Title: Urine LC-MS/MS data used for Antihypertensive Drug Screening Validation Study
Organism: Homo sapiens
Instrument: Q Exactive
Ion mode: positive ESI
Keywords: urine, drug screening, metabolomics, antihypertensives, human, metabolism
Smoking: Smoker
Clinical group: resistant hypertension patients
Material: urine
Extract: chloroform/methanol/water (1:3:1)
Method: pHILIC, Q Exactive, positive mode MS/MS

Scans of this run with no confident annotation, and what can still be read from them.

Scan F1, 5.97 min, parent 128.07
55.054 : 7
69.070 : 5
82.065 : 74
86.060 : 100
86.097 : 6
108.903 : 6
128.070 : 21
Low-mass fragments fit 86.060 C4H8NO+, 82.065 C5H8N+, 69.070 C5H9+, 55.054 C4H7+.

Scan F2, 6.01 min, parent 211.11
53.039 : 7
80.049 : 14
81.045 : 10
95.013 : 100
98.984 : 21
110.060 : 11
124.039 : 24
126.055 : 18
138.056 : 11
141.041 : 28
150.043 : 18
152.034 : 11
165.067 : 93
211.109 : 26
Low-mass fragments fit 53.039 C4H5+.

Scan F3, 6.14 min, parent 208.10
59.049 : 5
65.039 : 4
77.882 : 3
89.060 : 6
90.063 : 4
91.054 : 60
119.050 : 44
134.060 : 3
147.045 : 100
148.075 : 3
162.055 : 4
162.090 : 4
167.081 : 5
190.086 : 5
Low-mass fragments fit 89.060 C4H9O2+.

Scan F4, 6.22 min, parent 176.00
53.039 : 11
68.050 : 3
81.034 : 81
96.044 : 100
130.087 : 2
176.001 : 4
Low-mass fragments fit 96.044 C5H6NO+, 81.034 C5H5O+, 53.039 C4H5+.

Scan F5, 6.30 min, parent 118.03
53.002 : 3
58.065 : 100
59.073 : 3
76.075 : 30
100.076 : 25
Unknown.

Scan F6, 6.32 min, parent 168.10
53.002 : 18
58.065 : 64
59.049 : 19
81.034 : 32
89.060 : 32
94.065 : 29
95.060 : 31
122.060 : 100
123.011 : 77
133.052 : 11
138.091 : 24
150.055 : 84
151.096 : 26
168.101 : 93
Low-mass fragments fit 138.091 C8H12NO+, 122.060 C7H8NO+, 95.060 C5H7N2+, 94.065 C6H8N+, 89.060 C4H9O2+, 59.049 C3H7O+, 58.065 C3H8N+.

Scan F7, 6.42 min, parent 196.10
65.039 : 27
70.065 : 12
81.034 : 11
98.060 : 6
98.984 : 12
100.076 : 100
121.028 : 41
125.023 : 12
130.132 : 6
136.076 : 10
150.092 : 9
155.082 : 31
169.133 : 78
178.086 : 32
Not annotated.

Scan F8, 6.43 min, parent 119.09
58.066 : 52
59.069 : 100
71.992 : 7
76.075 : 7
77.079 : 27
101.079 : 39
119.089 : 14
Tentative composition C5H12NO2+. What was isolated is the M+1 isotope of that ion.
